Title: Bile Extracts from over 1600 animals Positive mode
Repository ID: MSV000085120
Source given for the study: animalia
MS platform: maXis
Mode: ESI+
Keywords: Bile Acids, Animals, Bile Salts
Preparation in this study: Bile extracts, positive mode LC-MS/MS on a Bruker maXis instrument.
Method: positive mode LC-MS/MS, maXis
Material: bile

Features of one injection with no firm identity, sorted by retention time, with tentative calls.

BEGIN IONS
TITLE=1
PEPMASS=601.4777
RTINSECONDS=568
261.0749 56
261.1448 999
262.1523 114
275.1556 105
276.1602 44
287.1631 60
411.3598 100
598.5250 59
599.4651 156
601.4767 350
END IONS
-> Ranked ion formulas (unconfirmed): C33H65N2O7+ 0.17.

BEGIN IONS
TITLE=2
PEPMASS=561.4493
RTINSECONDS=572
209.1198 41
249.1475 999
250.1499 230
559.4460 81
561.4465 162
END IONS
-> Ion formula probably C33H62NaO5+.

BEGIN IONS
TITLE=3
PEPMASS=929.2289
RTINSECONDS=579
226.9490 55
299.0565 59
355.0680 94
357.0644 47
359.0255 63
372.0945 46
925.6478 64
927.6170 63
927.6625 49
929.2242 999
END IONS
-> Reads as siloxane background ion. A better scan would help confirm this.

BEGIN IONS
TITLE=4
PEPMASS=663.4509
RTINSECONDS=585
439.1983 429
440.2075 107 C26H33O4P+•
495.2617 999 C30H40O4P+
496.1931 59
496.2664 354
551.3247 385 C34H48O4P+
552.3270 193
607.3807 198
608.4009 125 C38H57O4P+•
663.4508 53 precursor
END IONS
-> Likely Tris(2,4-di-tert-butylphenyl)phosphate, CC(C)(C)c1ccc(OP(=O)(Oc2ccc(C(C)(C)C)cc2C(C)(C)C)Oc2ccc(C(C)(C)C)cc2C(C)(C)C)c(C(C)(C)C)c1 (C42H63O4P, [M+H]+).
Possible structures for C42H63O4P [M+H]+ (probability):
  Tris(2,4-di-tert-butylphenyl)phosphate, CC(C)(C)c1ccc(OP(=O)(Oc2ccc(C(C)(C)C)cc2C(C)(C)C)Oc2ccc(C(C)(C)C)cc2C(C)(C)C)c(C(C)(C)C)c1 (0.83)
  not listed (0.17)

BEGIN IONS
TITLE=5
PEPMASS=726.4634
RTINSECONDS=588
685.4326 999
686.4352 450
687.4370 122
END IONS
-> Ranked ion formulas (unconfirmed): C35H68NO14+ 0.08.

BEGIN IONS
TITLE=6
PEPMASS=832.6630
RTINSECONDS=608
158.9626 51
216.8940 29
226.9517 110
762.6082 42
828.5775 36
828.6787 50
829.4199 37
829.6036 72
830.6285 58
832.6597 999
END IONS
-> The ion is C48H91NNaO8+. This ion alone may not settle the call.

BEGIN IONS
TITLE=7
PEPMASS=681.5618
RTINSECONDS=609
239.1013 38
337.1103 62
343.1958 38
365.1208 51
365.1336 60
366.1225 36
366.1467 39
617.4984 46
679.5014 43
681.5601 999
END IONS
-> Reads as siloxane background ion. A better scan would help confirm this.

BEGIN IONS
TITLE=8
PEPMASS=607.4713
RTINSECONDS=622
200.9551 126
202.9951 57
209.0112 66
209.0803 999 C11H13O4+
210.0770 101
264.2680 51
270.9736 55
325.2159 88 C22H29O2+
337.1052 56
607.4673 716 precursor
END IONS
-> Ion formula probably C40H63O4+.

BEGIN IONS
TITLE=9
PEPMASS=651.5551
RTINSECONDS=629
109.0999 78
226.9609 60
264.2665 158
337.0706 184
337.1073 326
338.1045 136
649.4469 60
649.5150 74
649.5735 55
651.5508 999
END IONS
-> Ion formula probably C40H75O6+. A better scan would help confirm this.

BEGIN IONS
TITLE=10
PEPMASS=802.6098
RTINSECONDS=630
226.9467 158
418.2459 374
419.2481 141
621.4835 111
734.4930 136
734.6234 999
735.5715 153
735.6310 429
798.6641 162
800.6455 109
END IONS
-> Unknown.

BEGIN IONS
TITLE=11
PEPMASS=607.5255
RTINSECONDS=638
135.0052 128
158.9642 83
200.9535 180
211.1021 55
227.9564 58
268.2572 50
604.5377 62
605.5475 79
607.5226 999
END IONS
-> Reads as inorganic or metal-containing ion. A better scan would help confirm this.

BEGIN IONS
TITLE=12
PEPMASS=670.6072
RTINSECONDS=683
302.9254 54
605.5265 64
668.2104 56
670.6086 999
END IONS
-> Ion formula probably C42H81NNaO3+. This ion alone may not settle the call.

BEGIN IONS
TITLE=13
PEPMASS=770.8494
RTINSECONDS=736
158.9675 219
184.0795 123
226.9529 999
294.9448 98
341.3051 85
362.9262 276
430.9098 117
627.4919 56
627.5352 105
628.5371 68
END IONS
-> Likely salt cluster ion: C11H7O18F6Na10+.

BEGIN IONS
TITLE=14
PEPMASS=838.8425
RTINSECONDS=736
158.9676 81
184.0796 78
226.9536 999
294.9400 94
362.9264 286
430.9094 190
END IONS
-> Likely salt cluster ion: C12H8O20F6Na11+.

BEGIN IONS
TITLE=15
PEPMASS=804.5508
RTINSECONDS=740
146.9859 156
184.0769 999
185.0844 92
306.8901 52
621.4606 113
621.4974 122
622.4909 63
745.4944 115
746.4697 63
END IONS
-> The ion is C46H79NO8P+.
